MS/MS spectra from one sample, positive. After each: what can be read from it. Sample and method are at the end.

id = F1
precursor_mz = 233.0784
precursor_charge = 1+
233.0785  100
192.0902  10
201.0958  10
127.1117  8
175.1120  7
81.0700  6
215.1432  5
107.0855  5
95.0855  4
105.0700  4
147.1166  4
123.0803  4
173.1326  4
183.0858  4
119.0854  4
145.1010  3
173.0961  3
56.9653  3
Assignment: Composition C11H14NaO4+; not identified further. Another ion of the same compound would help confirm this. tR 2.9 min.

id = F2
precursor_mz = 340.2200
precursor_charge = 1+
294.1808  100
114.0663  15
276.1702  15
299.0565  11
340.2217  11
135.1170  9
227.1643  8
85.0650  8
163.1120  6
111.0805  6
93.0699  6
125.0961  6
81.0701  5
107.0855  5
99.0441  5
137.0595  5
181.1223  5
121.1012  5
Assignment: Small ions: 135.1170 C10H15+, 107.0855 C8H11+, 93.0699 C7H9+, 81.0701 C6H9+. No confident formula. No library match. tR 3.0 min.

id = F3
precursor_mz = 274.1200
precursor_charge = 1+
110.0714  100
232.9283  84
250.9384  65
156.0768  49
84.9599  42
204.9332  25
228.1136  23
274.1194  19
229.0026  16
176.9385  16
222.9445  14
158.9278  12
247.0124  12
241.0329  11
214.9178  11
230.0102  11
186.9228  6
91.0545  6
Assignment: Tentative composition C14H16N3O3+. This scan alone may not settle the call. Some main peaks are unassigned, so the spectrum may be mixed. tR 0.8 min.

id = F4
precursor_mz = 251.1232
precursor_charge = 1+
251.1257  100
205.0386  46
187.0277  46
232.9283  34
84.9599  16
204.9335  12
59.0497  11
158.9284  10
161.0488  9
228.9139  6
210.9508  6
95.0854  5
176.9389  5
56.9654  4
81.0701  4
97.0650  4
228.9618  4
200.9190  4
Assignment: Small ions: 81.0701 C6H9+, 59.0497 C3H7O+. No confident formula. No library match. tR 1.1 min.

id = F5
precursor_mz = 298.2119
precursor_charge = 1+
114.0663  100 [C4H8N3O+]
252.1706  47 [C13H22N3O2+ (C2H6O lost)]
298.2119  18 [precursor]
107.0492  18 [C7H7O+]
234.1602  7 [C13H20N3O+ (C2H8O2 lost)]
139.1118  7 [C9H15O+]
206.1652  6 [C12H20N3+ (C3H8O3 lost)]
Assignment: C15H28N3O3+; most likely C15H27N3O3 as [M+H]+. No structure assigned. This scan alone may not settle the call. tR 3.1 min.

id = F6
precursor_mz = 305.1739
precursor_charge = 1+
289.1795  100
83.0857  68 [C6H11+]
123.0806  53
89.0598  50
95.0856  45 [C7H11+]
151.0967  41 [C6H15O4+]
107.0857  39 [C8H11+]
81.0701  38 [C6H9+]
57.0704  37 [C4H9+]
125.0963  35
85.0650  33 [C5H9O+]
149.0962  31 [C10H13O+]
99.0443  30 [C5H7O2+]
119.0854  28 [C9H11+]
97.0647  28 [C6H9O+]
137.0960  28 [C9H13O+]
271.1696  27
83.0494  27 [C5H7O+]
Assignment: Tentative composition C18H25O4+. Another ion of the same compound would help confirm this. tR 3.8 min.

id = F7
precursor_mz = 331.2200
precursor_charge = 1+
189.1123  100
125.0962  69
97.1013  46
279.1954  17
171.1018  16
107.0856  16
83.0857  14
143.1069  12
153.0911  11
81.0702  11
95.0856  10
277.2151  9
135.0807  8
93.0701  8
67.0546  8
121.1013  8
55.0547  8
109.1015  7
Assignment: Small ions: 109.1015 C8H13+, 107.0856 C8H11+, 97.1013 C7H13+, 95.0856 C7H11+, 93.0701 C7H9+, 83.0857 C6H11+, 81.0702 C6H9+, 67.0546 C5H7+, 55.0547 C4H7+. No confident formula. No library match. tR 4.4 min.

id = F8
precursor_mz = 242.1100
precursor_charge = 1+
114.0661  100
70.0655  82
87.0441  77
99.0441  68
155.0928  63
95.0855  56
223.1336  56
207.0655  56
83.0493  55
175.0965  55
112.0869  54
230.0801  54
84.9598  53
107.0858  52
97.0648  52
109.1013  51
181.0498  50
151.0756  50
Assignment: Small ions: 87.0441 C4H7O2+, 70.0655 C4H8N+. Often a marker: 70.0655 (proline immonium); isomers are possible. No confident formula. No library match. tR 0.8 min.

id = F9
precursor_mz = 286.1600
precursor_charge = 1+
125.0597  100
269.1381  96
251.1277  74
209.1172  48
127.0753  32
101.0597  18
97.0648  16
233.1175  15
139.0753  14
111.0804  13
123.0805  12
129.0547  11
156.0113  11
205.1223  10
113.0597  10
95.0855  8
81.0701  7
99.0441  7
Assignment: Small ions: 95.0855 C7H11+, 81.0701 C6H9+. No confident formula. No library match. tR 2.7 min.

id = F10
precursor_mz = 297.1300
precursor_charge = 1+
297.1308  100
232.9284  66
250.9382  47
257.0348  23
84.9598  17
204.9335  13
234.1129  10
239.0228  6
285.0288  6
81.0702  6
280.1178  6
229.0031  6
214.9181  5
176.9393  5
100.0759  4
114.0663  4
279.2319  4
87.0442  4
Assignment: Small ions: 87.0442 C4H7O2+, 81.0702 C6H9+. No confident formula. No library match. tR 0.7 min.

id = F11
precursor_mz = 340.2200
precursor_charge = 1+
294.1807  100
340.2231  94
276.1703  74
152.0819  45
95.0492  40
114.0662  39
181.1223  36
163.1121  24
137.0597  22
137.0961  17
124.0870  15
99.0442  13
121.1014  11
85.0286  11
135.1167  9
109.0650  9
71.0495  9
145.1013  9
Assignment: Small ions: 135.1167 C10H15+, 85.0286 C4H5O2+, 71.0495 C4H7O+. No confident formula. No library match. tR 2.2 min.

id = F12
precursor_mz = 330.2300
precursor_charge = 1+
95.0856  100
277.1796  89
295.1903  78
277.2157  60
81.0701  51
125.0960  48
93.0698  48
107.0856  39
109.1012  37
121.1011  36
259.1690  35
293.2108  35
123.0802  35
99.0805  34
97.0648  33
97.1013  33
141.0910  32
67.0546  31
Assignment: Small ions: 109.1012 C8H13+, 107.0856 C8H11+, 97.1013 C7H13+, 95.0856 C7H11+, 93.0698 C7H9+, 81.0701 C6H9+, 67.0546 C5H7+. No confident formula. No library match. tR 4.1 min.

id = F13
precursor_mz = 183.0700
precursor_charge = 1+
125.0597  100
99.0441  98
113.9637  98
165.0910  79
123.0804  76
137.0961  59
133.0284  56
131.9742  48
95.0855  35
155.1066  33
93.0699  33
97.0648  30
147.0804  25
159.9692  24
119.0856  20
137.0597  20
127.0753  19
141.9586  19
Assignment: Small ions: 119.0856 C9H11+, 95.0855 C7H11+, 93.0699 C7H9+. No confident formula. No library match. tR 1.4 min.

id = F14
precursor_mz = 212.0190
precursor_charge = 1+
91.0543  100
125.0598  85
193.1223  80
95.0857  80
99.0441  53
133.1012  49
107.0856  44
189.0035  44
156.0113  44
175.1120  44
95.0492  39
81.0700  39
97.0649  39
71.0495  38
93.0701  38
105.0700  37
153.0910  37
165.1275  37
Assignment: No confident formula. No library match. tR 2.5 min.

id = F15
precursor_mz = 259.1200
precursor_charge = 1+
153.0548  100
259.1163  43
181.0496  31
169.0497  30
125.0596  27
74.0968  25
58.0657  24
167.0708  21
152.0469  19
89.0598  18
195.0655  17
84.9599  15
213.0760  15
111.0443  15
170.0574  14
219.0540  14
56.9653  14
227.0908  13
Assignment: Small ions: 89.0598 C4H9O2+, 74.0968 C4H12N+, 58.0657 C3H8N+. Often a marker: 89.0598 (polyethylene glycol unit); isomers are possible. No confident formula. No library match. tR 0.6 min.

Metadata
Sample origin: Homo sapiens
Instrument: Q Exactive
Preparation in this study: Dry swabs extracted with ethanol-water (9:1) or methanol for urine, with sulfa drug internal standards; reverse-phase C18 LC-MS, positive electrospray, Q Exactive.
Material: vagina
Method: C18 positive ESI, Q Exactive
Clinical group: healthy
Extract: ethanol-water (9:1)
Title: Amerindians UrbanizationGradient
Keywords: feces, urine, skin, urban
